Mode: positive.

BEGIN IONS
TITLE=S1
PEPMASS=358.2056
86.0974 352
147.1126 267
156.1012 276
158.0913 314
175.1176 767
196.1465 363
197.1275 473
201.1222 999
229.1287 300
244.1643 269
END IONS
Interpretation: Low-mass fragments fit 86.0974 C5H12N+. Possible markers: 86.0974 (leucine or isoleucine immonium). No confident formula. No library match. Retention time: 3.1 min.

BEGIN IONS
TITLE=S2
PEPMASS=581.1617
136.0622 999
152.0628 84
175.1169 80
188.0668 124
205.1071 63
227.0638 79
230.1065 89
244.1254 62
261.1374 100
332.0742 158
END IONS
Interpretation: Best ion formula, uncertain: C20H26N10O9P+. This scan alone may not settle the call. Retention time: 2.4 min.
Ranked candidates for C20H25N10O9P [M+H]+: Nc1nc2c(ncn2C2CC(O)C(COP(=O)(O)OC3CC(n4cnc5c(N)ncnc54)OC3CO)O2)c(=O)[nH]1, p=0.22 | Nc1nc2c(ncn2C2CC(OP(=O)(O)OCC3OC(n4cnc5c(N)ncnc54)CC3O)C(CO)O2)c(=O)[nH]1, p=0.05 | Nc1ncc2ncn(C3CC(OP(=O)(O)OCC4OC(n5cnc6c(=O)[nH]c(N)nc65)CC4O)C(CO)O3)c2n1, p=0.05 | Nc1nc2c(ncn2C2OC(CO)CC2OP(=O)(O)OCC2OC(n3cnc4c(N)ncnc43)CC2O)c(=O)[nH]1, p=0.03 | Nc1nc2c(ncn2C2CC(O)C(COP(=O)(O)OCC3OC(n4cnc5c(N)ncnc54)CC3O)O2)c(=O)[nH]1, p=0.03 | other, p=0.62

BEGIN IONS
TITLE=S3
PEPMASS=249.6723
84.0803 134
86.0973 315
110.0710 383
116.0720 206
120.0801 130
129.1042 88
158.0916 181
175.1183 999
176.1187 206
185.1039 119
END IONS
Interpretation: No confident formula. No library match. Retention time: 3.5 min.

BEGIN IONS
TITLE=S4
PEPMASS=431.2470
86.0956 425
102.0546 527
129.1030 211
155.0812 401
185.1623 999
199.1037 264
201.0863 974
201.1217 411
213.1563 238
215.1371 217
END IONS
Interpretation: Low-mass fragments fit 129.1030 C6H13N2O+, 102.0546 C4H8NO2+, 86.0956 C5H12N+. Possible markers: 86.0956 (leucine or isoleucine immonium). No confident formula. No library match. Retention time: 2.7 min.

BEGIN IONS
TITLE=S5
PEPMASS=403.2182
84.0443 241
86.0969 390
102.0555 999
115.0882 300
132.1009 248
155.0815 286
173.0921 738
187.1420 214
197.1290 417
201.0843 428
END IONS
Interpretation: Best ion formula, uncertain: C17H31N4O7+. The call may need more than this one scan. Retention time: 2.7 min.
Peak formulas, by exact mass: 201.0843 = C8H13N2O4+ | 197.1290 = C10H17N2O2+ | 187.1420 = C9H19N2O2+ | 173.0921 = C7H13N2O3+ | 155.0815 = C7H11N2O2+ | 132.1009 = C6H14NO2+ | 102.0555 = C4H8NO2+ | 86.0969 = C5H12N+ | 84.0443 = C4H6NO+

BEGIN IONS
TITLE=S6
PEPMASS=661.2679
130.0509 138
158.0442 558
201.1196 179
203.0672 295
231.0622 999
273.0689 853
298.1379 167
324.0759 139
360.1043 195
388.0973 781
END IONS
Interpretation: Best ion formula, uncertain: C26H41N6O14+. Retention time: 3.0 min.
Peak formulas, by exact mass: 388.0973 = C14H18N3O10+ | 298.1379 = C13H20N3O5+ | 130.0509 = C5H8NO3+

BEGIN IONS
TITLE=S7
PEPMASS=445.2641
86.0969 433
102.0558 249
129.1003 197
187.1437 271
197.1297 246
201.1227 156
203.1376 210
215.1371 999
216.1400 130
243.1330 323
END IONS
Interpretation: Likely formula C20H36N4O7 ([M+H]+, ion C20H37N4O7+). Retention time: 3.3 min.
Peak formulas, by exact mass: 243.1330 = C11H19N2O4+ | 215.1371 = C10H19N2O3+ | 203.1376 = C9H19N2O3+ | 201.1227 = C9H17N2O3+ | 187.1437 = C9H19N2O2+ | 129.1003 = C6H13N2O+ | 102.0558 = C4H8NO2+ | 86.0969 = C5H12N+

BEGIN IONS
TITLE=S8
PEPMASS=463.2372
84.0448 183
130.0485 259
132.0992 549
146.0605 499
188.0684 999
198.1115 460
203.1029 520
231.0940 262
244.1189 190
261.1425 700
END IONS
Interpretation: Low-mass fragments fit 84.0448 C4H6NO+. Possible markers: 84.0448 (glutamate or glutamine fragment). No confident formula. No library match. Retention time: 2.4 min.

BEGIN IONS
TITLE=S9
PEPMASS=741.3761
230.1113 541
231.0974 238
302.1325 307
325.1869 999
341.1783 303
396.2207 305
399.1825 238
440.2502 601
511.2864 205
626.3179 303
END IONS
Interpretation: Best ion formula, uncertain: C32H53N8O12+. Retention time: 3.1 min.
Peak formulas, by exact mass: 230.1113 = C9H16N3O4+

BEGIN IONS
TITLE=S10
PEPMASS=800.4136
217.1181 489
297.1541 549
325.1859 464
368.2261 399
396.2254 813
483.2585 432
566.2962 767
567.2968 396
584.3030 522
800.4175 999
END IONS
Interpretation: Best ion formula, uncertain: C34H58N9O13+. Retention time: 2.8 min.

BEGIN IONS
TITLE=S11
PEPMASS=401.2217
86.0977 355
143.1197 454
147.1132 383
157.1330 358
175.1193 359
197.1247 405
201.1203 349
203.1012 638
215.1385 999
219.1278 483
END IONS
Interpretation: Low-mass fragments fit 86.0977 C5H12N+. Possible markers: 86.0977 (leucine or isoleucine immonium). No confident formula. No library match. Retention time: 3.6 min.

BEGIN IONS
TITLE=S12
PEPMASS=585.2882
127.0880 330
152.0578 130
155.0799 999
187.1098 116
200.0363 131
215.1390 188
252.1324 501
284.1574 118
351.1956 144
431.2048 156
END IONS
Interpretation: Best ion formula, uncertain: C25H41N6O10+. This scan alone may not settle the call. Retention time: 2.6 min.
Peak formulas, by exact mass: 252.1324 = C12H18N3O3+ | 215.1390 = C10H19N2O3+ | 155.0799 = C7H11N2O2+
Ranked candidates for C25H40N6O10 [M+H]+: CC(C)C(NC(=O)C1CCCN1C(=O)C1CCCN1C(=O)CN)C(=O)NC(CO)C(=O)NC(CCC(=O)O)C(=O)O (in silico), p=0.12 | other, p=0.88

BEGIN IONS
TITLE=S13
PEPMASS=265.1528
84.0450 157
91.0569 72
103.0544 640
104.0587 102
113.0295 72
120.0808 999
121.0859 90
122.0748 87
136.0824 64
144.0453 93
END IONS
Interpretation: Likely formula C14H20N2O3 ([M+H]+, ion C14H21N2O3+). Likely class: Carboxylic acids and derivatives. Retention time: 2.8 min.
Peak formulas, by exact mass: 144.0453 = C9H6NO+ | 120.0808 = C8H10N+ | 103.0544 = C8H7+ | 84.0450 = C4H6NO+

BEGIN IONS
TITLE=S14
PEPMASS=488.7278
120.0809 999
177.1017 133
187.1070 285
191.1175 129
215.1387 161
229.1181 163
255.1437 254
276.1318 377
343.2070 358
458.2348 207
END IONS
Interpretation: Low-mass fragments fit 120.0809 C8H10N+. Possible markers: 120.0809 (phenylalanine immonium). No confident formula. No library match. Retention time: 3.0 min.

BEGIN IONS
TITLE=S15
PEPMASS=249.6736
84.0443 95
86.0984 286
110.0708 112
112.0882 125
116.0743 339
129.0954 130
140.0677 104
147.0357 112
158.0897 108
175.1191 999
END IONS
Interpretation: No confident formula. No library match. Retention time: 2.7 min.

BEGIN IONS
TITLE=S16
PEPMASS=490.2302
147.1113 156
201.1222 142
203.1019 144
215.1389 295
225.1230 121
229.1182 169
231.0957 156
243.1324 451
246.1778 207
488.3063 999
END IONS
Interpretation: Low-mass fragments fit 147.1113 C6H15N2O2+. No confident formula. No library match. Retention time: 3.5 min.

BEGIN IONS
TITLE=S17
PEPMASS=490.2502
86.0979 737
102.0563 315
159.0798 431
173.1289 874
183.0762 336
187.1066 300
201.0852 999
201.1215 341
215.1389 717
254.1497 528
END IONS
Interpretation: Likely formula C20H35N5O9 ([M+H]+, ion C20H36N5O9+). Retention time: 2.7 min.
Peak formulas, by exact mass: 254.1497 = C12H20N3O3+ | 215.1389 = C10H19N2O3+ | 201.1215 = C9H17N2O3+ | 201.0852 = C8H13N2O4+ | 187.1066 = C8H15N2O3+ | 183.0762 = C8H11N2O3+ | 173.1289 = C8H17N2O2+ | 159.0798 = C11H11O+
Ranked candidates for C20H35N5O9 [M+H]+: CC(C)CC(NC(=O)C(CO)NC(=O)C(C)N)C(=O)NC(CCC(=O)O)C(=O)NC(C)C(=O)O (in silico), p=0.11 | CCC(C)C(NC(=O)C(N)CO)C(=O)NC(CCC(=O)O)C(=O)NC(C)C(=O)NC(C)C(=O)O (in silico), p=0.03 | other, p=0.86

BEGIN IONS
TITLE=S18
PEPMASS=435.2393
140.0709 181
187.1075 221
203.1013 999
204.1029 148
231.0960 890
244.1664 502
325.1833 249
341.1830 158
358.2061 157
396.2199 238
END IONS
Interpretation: Probably not a sample metabolite as such: magnesium adduct ion, MgC15H38N3O8Na+. Retention time: 2.8 min.

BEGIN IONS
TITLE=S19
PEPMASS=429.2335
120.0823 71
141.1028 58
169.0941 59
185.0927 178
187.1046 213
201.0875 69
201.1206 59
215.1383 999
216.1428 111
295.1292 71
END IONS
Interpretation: Likely formula C19H32N4O7 ([M+H]+, ion C19H33N4O7+). Retention time: 2.7 min.
Peak formulas, by exact mass: 295.1292 = C14H19N2O5+ | 215.1383 = C10H19N2O3+ | 201.1206 = C9H17N2O3+ | 201.0875 = C8H13N2O4+ | 185.0927 = C8H13N2O3+ | 141.1028 = C7H13N2O+
Ranked candidates for C19H32N4O7 [M+H]+: CC(C)C(N)C(=O)NC(CC(=O)O)C(=O)N1CCCC1C(=O)NC(C(=O)O)C(C)C (in silico), p=0.14 | CC(C)C(NC(=O)C1CCCN1C(=O)C(NC(=O)C(N)CC(=O)O)C(C)C)C(=O)O (in silico), p=0.03 | other, p=0.83

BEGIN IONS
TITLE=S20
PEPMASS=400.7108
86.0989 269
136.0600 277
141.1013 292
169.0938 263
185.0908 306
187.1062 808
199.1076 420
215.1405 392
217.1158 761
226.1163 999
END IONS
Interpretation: No confident formula. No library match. Retention time: 2.8 min.

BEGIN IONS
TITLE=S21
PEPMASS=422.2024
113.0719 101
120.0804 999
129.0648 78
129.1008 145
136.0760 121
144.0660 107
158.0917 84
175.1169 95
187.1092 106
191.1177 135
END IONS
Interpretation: Low-mass fragments fit 120.0804 C8H10N+, 113.0719 C5H9N2O+. Possible markers: 120.0804 (phenylalanine immonium). No confident formula. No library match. Retention time: 2.8 min.

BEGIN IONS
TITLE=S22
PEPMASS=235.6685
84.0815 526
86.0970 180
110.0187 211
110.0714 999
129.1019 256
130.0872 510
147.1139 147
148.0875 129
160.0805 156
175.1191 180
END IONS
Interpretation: No confident formula. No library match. Retention time: 3.6 min.

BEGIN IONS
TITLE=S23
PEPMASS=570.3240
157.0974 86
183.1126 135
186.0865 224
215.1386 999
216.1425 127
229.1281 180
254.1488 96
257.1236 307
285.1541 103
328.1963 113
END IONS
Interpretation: Likely formula C25H43N7O8 ([M+H]+, ion C25H44N7O8+). Retention time: 2.9 min.
Peak formulas, by exact mass: 254.1488 = C12H20N3O3+ | 229.1281 = C9H17N4O3+ | 215.1386 = C10H19N2O3+ | 186.0865 = C7H12N3O3+ | 183.1126 = C9H15N2O2+ | 157.0974 = C7H13N2O2+

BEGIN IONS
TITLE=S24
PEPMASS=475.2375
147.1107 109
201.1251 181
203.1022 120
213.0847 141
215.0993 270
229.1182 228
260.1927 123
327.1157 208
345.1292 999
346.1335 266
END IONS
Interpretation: Low-mass fragments fit 147.1107 C6H15N2O2+. No confident formula. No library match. Retention time: 2.7 min.

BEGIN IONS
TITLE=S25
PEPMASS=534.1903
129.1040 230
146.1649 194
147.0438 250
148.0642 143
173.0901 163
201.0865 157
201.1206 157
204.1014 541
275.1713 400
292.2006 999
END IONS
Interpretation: Likely formula C25H31N3O8S ([M+H]+, ion C25H32N3O8S+). This scan alone may not settle the call. Retention time: 3.5 min.
Peak formulas, by exact mass: 292.2006 = C16H26N3O2+ | 204.1014 = C12H14NO2+ | 201.1206 = C9H17N2O3+ | 201.0865 = C8H13N2O4+ | 173.0901 = C7H13N2O3+ | 147.0438 = C9H7O2+ | 146.1649 = C7H20N3+
Ranked candidates for C25H31N3O8S [M+H]+: O=C(C=Cc1ccc(O)cc1)NCCCCNCCCNC(=O)C=Cc1ccc(O)c(OS(=O)(=O)O)c1 (in silico), p=0.10 | O=C(C=Cc1ccc(O)cc1)NCCCCNCCCNC(=O)C=Cc1ccc(OS(=O)(=O)O)c(O)c1 (in silico), p=0.04 | other, p=0.86

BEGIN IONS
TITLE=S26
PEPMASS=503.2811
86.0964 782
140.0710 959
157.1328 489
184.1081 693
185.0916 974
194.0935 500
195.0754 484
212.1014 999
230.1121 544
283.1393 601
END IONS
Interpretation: Likely formula C21H38N6O8 ([M+H]+, ion C21H39N6O8+). Retention time: 2.6 min.
Peak formulas, by exact mass: 230.1121 = C9H16N3O4+ | 212.1014 = C9H14N3O3+ | 195.0754 = C9H11N2O3+ | 185.0916 = C8H13N2O3+ | 184.1081 = C8H14N3O2+ | 157.1328 = C8H17N2O+ | 140.0710 = C7H10NO2+ | 86.0964 = C5H12N+
Ranked candidates for C21H38N6O8 [M+H]+: CC(C)CC(NC(=O)C(C)NC(=O)C(NC(=O)C(N)CCC(N)=O)C(C)O)C(=O)NC(C)C(=O)O (in silico), p=0.13 | other, p=0.87

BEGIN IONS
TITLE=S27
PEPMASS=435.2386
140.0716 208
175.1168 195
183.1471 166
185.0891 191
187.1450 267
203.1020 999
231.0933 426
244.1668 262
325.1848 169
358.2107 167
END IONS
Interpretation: Low-mass fragments fit 140.0716 C7H10NO2+. No confident formula. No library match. Retention time: 3.3 min.

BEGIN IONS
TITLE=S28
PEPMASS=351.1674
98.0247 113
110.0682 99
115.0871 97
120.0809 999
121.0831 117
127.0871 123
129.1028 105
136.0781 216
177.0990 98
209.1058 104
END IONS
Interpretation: Low-mass fragments fit 120.0809 C8H10N+, 115.0871 C5H11N2O+, 98.0247 C4H4NO2+. Possible markers: 120.0809 (phenylalanine immonium). No confident formula. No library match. Retention time: 2.5 min.

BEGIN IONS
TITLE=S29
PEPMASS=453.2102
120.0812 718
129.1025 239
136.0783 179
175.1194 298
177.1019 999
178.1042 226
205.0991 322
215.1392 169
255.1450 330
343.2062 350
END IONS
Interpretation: Best ion formula, uncertain: C24H29N4O5+. This scan alone may not settle the call. Retention time: 2.9 min.
Peak formulas, by exact mass: 255.1450 = C11H19N4O3+ | 215.1392 = C10H19N2O3+ | 205.0991 = C16H13+ | 177.1019 = C10H13N2O+ | 129.1025 = C6H13N2O+ | 120.0812 = C8H10N+

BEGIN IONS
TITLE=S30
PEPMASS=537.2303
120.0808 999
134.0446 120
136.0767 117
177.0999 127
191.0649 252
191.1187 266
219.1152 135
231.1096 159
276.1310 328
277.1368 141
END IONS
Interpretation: Low-mass fragments fit 120.0808 C8H10N+. Possible markers: 120.0808 (phenylalanine immonium). No confident formula. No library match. Retention time: 2.8 min.

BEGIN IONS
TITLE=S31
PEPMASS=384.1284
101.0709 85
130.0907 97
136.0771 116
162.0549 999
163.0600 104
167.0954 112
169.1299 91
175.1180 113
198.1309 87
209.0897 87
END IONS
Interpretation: Best ion formula, uncertain: C17H22NO9+. This scan alone may not settle the call. Retention time: 3.2 min.
Peak formulas, by exact mass: 162.0549 = C9H8NO2+

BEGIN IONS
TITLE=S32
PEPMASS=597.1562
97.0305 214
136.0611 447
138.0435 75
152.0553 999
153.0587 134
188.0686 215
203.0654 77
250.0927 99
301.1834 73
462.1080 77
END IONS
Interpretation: Best ion formula, uncertain: C20H26N10O10P+. Retention time: 2.4 min.
Ranked candidates for C20H25N10O10P [M+H]+: Nc1ncnc2c1ncn2C1OC(COP(=O)(O)OC2C(CO)OC(n3cnc4c(N)ncnc43)C2O)C(O)C1O, p=0.08 | Nc1ncc2ncn(C3OC(COP(=O)(O)C4C(O)C(CO)OC4n4cnc5c(=O)[nH]c(N)nc54)C(O)C3O)c2n1, p=0.07 | CC1OC(n2cnc3c(N)ncnc32)C(O)C1OP(=O)(O)OCC1OC(n2cnc3c(=O)[nH]c(N)nc32)C(O)C1O, p=0.05 | Nc1nc2c(ncn2C2OC(CO)C(O)C2OP(=O)(O)OCC2OC(n3cnc4c(N)ncnc43)CC2O)c(=O)[nH]1, p=0.05 | Nc1nc2c(ncn2C2OC(CO)C(O)C2OP(=O)(O)OCC2CC(O)C(n3cnc4c(N)ncnc43)O2)c(=O)[nH]1, p=0.04 | other, p=0.71

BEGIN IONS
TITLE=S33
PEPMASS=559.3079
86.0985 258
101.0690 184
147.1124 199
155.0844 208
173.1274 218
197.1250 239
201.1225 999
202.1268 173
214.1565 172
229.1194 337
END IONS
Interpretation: Likely formula C24H42N6O9 ([M+H]+, ion C24H43N6O9+). This scan alone may not settle the call. Retention time: 3.4 min.
Peak formulas, by exact mass: 214.1565 = C15H20N+ | 201.1225 = C9H17N2O3+ | 197.1250 = C5H17N4O4+ | 173.1274 = C8H17N2O2+ | 155.0844 = C12H11+ | 147.1124 = C6H15N2O2+
Ranked candidates for C24H42N6O9 [M+H]+: CC(C)CC(NC(=O)C(N)CC(N)=O)C(=O)NC(CC(=O)O)C(=O)NC(C(=O)NC(C(=O)O)C(C)C)C(C)C (in silico), p=0.12 | other, p=0.88

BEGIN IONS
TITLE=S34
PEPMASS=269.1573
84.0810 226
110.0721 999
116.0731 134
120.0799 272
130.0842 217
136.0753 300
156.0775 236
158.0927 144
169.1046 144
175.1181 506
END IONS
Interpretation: Low-mass fragments fit 84.0810 C5H10N+. Possible markers: 84.0810 (lysine or pipecolate immonium). No confident formula. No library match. Retention time: 3.3 min.

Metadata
Organism or sample type: Mus musculus
Instrument: maXis
Sample: extract: methanol-water (7:3); material: ileum; treatment: gavage of Glycocholic acid; health: healthy; method: C18 reverse phase, ESI positive, maXis Impact HD; background: antibiotic treated (ampicillin, vancomycin, neomycin, metronidazole)
Project: Antibiotic Mice All Tissue
Keywords: Antibiotics, Bile Acids, Mice tissue
